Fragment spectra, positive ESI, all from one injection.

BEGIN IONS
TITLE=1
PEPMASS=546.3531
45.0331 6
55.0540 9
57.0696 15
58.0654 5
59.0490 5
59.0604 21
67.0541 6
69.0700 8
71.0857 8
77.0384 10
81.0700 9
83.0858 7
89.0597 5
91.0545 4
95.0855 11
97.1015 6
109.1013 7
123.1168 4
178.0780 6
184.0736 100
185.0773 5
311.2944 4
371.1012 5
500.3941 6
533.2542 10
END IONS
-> Small ions: 109.1013 C8H13+, 97.1015 C7H13+, 95.0855 C7H11+, 89.0597 C4H9O2+, 83.0858 C6H11+, 81.0700 C6H9+, 77.0384 C6H5+, 71.0857 C5H11+, 69.0700 C5H9+, 67.0541 C5H7+, 59.0604 C2H7N2+, 57.0696 C4H9+, 55.0540 C4H7+, 45.0331 C2H5O+. Ranked ion formulas (unconfirmed): C30H48N3O6+, score 0.39. It comes off at 17.2 min.

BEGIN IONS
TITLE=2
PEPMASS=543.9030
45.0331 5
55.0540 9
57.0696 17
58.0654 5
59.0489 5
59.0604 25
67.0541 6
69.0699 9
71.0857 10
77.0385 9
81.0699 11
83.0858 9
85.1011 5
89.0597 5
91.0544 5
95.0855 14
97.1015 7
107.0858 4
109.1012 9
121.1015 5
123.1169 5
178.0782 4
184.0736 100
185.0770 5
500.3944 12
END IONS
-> Small ions: 109.1012 C8H13+, 97.1015 C7H13+, 95.0855 C7H11+, 91.0544 C7H7+, 83.0858 C6H11+, 81.0699 C6H9+, 77.0385 C6H5+, 71.0857 C5H11+, 69.0699 C5H9+, 67.0541 C5H7+, 59.0604 C2H7N2+, 59.0489 C3H7O+, 57.0696 C4H9+, 55.0540 C4H7+, 45.0331 C2H5O+. It comes off at 16.9 min.

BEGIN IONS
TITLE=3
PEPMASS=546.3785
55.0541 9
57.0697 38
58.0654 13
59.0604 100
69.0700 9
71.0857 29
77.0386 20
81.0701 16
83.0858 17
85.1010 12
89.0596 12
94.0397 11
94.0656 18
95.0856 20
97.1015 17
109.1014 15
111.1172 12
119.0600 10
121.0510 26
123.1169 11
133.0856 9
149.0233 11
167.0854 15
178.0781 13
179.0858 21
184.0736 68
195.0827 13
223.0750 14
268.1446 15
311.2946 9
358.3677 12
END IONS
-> Small ions: 123.1169 C9H15+, 119.0600 C7H7N2+, 111.1172 C8H15+, 109.1014 C8H13+, 97.1015 C7H13+, 95.0856 C7H11+, 94.0656 C6H8N+, 94.0397 C4H4N3+, 89.0596 C4H9O2+, 85.1010 C6H13+, 83.0858 C6H11+, 81.0701 C6H9+, 77.0386 C6H5+, 71.0857 C5H11+, 69.0700 C5H9+, 59.0604 C2H7N2+, 58.0654 C3H8N+, 57.0697 C4H9+, 55.0541 C4H7+. It comes off at 17.0 min.

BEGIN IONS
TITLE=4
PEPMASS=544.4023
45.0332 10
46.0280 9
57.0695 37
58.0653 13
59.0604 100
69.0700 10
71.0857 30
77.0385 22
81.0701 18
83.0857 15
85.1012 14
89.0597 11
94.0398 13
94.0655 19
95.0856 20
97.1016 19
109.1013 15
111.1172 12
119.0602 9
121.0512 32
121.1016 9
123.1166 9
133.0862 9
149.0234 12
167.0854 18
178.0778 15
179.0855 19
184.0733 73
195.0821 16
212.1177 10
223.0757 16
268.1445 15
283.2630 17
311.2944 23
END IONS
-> Small ions: 123.1166 C9H15+, 121.1016 C9H13+, 119.0602 C7H7N2+, 111.1172 C8H15+, 109.1013 C8H13+, 97.1016 C7H13+, 95.0856 C7H11+, 94.0655 C6H8N+, 94.0398 C4H4N3+, 89.0597 C4H9O2+, 85.1012 C6H13+, 83.0857 C6H11+, 81.0701 C6H9+, 77.0385 C6H5+, 71.0857 C5H11+, 69.0700 C5H9+, 59.0604 C2H7N2+, 58.0653 C3H8N+, 57.0695 C4H9+, 45.0332 C2H5O+. It comes off at 17.2 min.

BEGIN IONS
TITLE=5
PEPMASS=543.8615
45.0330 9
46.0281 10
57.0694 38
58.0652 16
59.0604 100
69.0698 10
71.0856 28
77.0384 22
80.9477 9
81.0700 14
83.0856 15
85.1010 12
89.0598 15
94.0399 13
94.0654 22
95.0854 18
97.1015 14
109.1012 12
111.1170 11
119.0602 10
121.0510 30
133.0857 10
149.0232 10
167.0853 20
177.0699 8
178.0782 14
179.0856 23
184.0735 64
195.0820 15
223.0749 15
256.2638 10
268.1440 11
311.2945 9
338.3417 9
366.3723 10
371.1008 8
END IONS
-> Small ions: 149.0232 C8H5O3+, 119.0602 C7H7N2+, 111.1170 C8H15+, 109.1012 C8H13+, 97.1015 C7H13+, 95.0854 C7H11+, 94.0654 C6H8N+, 94.0399 C4H4N3+, 89.0598 C4H9O2+, 85.1010 C6H13+, 83.0856 C6H11+, 81.0700 C6H9+, 77.0384 C6H5+, 71.0856 C5H11+, 69.0698 C5H9+, 59.0604 C2H7N2+, 58.0652 C3H8N+. It comes off at 17.6 min.

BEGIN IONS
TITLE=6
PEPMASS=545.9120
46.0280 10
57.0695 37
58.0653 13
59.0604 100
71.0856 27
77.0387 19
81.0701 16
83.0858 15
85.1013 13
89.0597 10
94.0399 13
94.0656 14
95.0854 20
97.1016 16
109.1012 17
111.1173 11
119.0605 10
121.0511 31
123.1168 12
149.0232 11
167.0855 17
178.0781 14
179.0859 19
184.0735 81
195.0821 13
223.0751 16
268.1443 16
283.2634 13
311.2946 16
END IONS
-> Small ions: 149.0232 C8H5O3+, 123.1168 C9H15+, 119.0605 C7H7N2+, 111.1173 C8H15+, 109.1012 C8H13+, 97.1016 C7H13+, 95.0854 C7H11+, 94.0656 C6H8N+, 94.0399 C4H4N3+, 89.0597 C4H9O2+, 85.1013 C6H13+, 83.0858 C6H11+, 81.0701 C6H9+, 77.0387 C6H5+, 71.0856 C5H11+, 59.0604 C2H7N2+, 58.0653 C3H8N+, 57.0695 C4H9+. It comes off at 17.0 min.

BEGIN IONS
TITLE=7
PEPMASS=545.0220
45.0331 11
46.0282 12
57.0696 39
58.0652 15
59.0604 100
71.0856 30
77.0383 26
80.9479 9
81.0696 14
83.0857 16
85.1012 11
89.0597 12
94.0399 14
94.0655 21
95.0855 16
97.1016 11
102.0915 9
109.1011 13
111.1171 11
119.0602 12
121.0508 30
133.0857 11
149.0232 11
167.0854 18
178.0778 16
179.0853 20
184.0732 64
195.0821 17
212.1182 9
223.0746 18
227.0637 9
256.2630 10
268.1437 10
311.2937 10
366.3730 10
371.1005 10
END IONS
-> Small ions: 149.0232 C8H5O3+, 119.0602 C7H7N2+, 111.1171 C8H15+, 109.1011 C8H13+, 102.0915 C5H12NO+, 97.1016 C7H13+, 95.0855 C7H11+, 94.0655 C6H8N+, 94.0399 C4H4N3+, 89.0597 C4H9O2+, 85.1012 C6H13+, 83.0857 C6H11+, 81.0696 C6H9+, 77.0383 C6H5+, 71.0856 C5H11+, 59.0604 C2H7N2+, 58.0652 C3H8N+, 57.0696 C4H9+, 45.0331 C2H5O+. It comes off at 17.8 min.

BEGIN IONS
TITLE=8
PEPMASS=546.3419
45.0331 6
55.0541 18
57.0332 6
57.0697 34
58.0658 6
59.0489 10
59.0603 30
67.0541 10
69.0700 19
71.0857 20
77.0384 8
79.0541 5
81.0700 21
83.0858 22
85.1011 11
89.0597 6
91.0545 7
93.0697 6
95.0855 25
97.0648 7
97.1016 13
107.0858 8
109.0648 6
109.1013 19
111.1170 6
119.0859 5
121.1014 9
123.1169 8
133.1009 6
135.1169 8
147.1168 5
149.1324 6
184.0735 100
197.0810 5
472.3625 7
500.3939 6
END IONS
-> Ranked ion formulas (unconfirmed): C31H48NO7+, score 0.86. Assuming C31H48NO7+: assigned ions: 197.0810 C10H13O4+, 149.1324 C11H17+, 147.1168 C11H15+, 135.1169 C10H15+, 123.1169 C9H15+, 121.1014 C9H13+, 119.0859 C9H11+, 111.1170 C8H15+, 109.1013 C8H13+, 109.0648 C7H9O+, 107.0858 C8H11+, 97.1016 C7H13+, 97.0648 C6H9O+, 95.0855 C7H11+, 93.0697 C7H9+, 91.0545 C7H7+, 85.1011 C6H13+, 83.0858 C6H11+, 81.0700 C6H9+, 79.0541 C6H7+, 77.0384 C6H5+, 71.0857 C5H11+, 69.0700 C5H9+, 67.0541 C5H7+, 59.0489 C3H7O+, 58.0658 C3H8N+, 57.0697 C4H9+, 57.0332 C3H5O+, 55.0541 C4H7+, 45.0331 C2H5O+. It comes off at 16.4 min.

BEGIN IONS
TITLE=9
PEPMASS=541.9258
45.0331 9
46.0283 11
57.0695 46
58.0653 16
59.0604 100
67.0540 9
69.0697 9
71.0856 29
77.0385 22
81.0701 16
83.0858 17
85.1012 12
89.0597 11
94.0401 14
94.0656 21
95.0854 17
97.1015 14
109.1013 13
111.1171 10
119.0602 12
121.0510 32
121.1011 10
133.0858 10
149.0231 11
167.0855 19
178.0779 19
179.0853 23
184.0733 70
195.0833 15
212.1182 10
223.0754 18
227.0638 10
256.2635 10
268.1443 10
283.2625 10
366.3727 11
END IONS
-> Small ions: 149.0231 C8H5O3+, 121.1011 C9H13+, 119.0602 C7H7N2+, 111.1171 C8H15+, 109.1013 C8H13+, 97.1015 C7H13+, 95.0854 C7H11+, 94.0656 C6H8N+, 94.0401 C4H4N3+, 89.0597 C4H9O2+, 85.1012 C6H13+, 83.0858 C6H11+, 81.0701 C6H9+, 77.0385 C6H5+, 71.0856 C5H11+, 69.0697 C5H9+, 67.0540 C5H7+, 59.0604 C2H7N2+, 58.0653 C3H8N+, 57.0695 C4H9+, 45.0331 C2H5O+. It comes off at 17.6 min.

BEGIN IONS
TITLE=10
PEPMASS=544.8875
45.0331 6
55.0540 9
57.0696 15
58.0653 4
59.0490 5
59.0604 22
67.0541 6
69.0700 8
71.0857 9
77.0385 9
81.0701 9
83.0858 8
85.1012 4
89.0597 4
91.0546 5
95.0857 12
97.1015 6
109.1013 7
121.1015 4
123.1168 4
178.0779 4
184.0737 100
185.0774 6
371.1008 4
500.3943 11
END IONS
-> Small ions: 109.1013 C8H13+, 97.1015 C7H13+, 95.0857 C7H11+, 83.0858 C6H11+, 81.0701 C6H9+, 77.0385 C6H5+, 71.0857 C5H11+, 69.0700 C5H9+, 67.0541 C5H7+, 59.0604 C2H7N2+, 59.0490 C3H7O+, 57.0696 C4H9+, 55.0540 C4H7+, 45.0331 C2H5O+. It comes off at 17.0 min.

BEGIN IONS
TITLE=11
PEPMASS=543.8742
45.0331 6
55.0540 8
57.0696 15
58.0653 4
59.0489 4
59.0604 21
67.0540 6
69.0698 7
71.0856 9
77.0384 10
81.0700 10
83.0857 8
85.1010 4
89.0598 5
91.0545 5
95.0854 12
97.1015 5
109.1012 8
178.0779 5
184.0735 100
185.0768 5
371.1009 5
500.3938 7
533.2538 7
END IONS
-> Small ions: 109.1012 C8H13+, 97.1015 C7H13+, 95.0854 C7H11+, 89.0598 C4H9O2+, 83.0857 C6H11+, 81.0700 C6H9+, 77.0384 C6H5+, 71.0856 C5H11+, 69.0698 C5H9+, 67.0540 C5H7+, 59.0604 C2H7N2+, 57.0696 C4H9+, 55.0540 C4H7+, 45.0331 C2H5O+. It comes off at 17.2 min.

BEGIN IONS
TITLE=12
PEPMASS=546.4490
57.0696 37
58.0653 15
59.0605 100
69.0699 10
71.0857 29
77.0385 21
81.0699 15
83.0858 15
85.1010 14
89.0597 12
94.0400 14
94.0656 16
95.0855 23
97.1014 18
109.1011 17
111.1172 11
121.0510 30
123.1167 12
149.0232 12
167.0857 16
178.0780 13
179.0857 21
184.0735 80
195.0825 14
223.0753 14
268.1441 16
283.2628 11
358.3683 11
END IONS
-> Small ions: 123.1167 C9H15+, 111.1172 C8H15+, 109.1011 C8H13+, 97.1014 C7H13+, 95.0855 C7H11+, 94.0656 C6H8N+, 94.0400 C4H4N3+, 89.0597 C4H9O2+, 85.1010 C6H13+, 83.0858 C6H11+, 81.0699 C6H9+, 77.0385 C6H5+, 71.0857 C5H11+, 69.0699 C5H9+, 59.0605 C2H7N2+, 58.0653 C3H8N+, 57.0696 C4H9+. It comes off at 17.0 min.

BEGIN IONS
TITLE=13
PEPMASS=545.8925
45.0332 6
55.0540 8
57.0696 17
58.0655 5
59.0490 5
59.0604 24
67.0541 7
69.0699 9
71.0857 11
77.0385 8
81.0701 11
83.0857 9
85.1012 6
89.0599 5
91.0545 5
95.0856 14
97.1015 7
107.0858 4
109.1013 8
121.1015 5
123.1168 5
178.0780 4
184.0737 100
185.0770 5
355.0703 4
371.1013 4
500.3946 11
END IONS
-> Small ions: 123.1168 C9H15+, 109.1013 C8H13+, 97.1015 C7H13+, 95.0856 C7H11+, 85.1012 C6H13+, 83.0857 C6H11+, 81.0701 C6H9+, 77.0385 C6H5+, 71.0857 C5H11+, 69.0699 C5H9+, 67.0541 C5H7+, 59.0604 C2H7N2+, 59.0490 C3H7O+, 57.0696 C4H9+, 55.0540 C4H7+, 45.0332 C2H5O+. It comes off at 16.9 min.

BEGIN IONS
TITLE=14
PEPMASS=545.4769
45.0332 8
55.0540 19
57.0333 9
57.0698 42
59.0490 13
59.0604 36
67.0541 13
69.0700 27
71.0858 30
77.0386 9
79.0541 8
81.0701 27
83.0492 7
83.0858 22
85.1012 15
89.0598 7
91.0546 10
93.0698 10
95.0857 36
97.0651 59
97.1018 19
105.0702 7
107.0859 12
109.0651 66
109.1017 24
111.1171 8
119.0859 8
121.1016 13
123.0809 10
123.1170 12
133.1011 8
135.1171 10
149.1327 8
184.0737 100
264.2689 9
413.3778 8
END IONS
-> Small ions: 149.1327 C11H17+, 135.1171 C10H15+, 123.1170 C9H15+, 123.0809 C8H11O+, 121.1016 C9H13+, 119.0859 C9H11+, 111.1171 C8H15+, 109.0651 C7H9O+, 107.0859 C8H11+, 105.0702 C8H9+, 97.0651 C6H9O+, 95.0857 C7H11+, 93.0698 C7H9+, 91.0546 C7H7+, 89.0598 C4H9O2+, 85.1012 C6H13+, 83.0858 C6H11+, 83.0492 C5H7O+, 81.0701 C6H9+, 79.0541 C6H7+, 77.0386 C6H5+, 71.0858 C5H11+, 69.0700 C5H9+, 67.0541 C5H7+, 59.0604 C2H7N2+, 59.0490 C3H7O+, 57.0698 C4H9+, 57.0333 C3H5O+, 55.0540 C4H7+, 45.0332 C2H5O+. It comes off at 16.2 min.

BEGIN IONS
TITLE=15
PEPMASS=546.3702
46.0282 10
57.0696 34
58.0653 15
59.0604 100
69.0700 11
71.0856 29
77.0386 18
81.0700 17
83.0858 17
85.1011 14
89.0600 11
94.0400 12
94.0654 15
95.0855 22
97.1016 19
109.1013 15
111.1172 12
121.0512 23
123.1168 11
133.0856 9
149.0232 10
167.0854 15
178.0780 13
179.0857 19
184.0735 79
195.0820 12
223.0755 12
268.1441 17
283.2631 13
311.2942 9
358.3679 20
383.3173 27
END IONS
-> Small ions: 123.1168 C9H15+, 111.1172 C8H15+, 109.1013 C8H13+, 97.1016 C7H13+, 95.0855 C7H11+, 94.0654 C6H8N+, 94.0400 C4H4N3+, 89.0600 C4H9O2+, 85.1011 C6H13+, 83.0858 C6H11+, 81.0700 C6H9+, 77.0386 C6H5+, 71.0856 C5H11+, 69.0700 C5H9+, 59.0604 C2H7N2+, 58.0653 C3H8N+, 57.0696 C4H9+. It comes off at 16.9 min.

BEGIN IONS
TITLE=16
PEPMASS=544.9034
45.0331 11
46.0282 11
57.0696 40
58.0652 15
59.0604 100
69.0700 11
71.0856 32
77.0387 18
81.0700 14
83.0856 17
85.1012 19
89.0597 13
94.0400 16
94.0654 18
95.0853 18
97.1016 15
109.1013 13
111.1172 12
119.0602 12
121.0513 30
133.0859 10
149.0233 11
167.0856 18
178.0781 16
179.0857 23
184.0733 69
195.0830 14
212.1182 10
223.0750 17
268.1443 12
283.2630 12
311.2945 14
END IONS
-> Small ions: 119.0602 C7H7N2+, 111.1172 C8H15+, 109.1013 C8H13+, 97.1016 C7H13+, 95.0853 C7H11+, 94.0654 C6H8N+, 94.0400 C4H4N3+, 89.0597 C4H9O2+, 85.1012 C6H13+, 83.0856 C6H11+, 81.0700 C6H9+, 77.0387 C6H5+, 71.0856 C5H11+, 69.0700 C5H9+, 59.0604 C2H7N2+, 58.0652 C3H8N+, 57.0696 C4H9+, 45.0331 C2H5O+. It comes off at 17.4 min.

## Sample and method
Study organism: Water
Material: river water passive sampler extract
Method: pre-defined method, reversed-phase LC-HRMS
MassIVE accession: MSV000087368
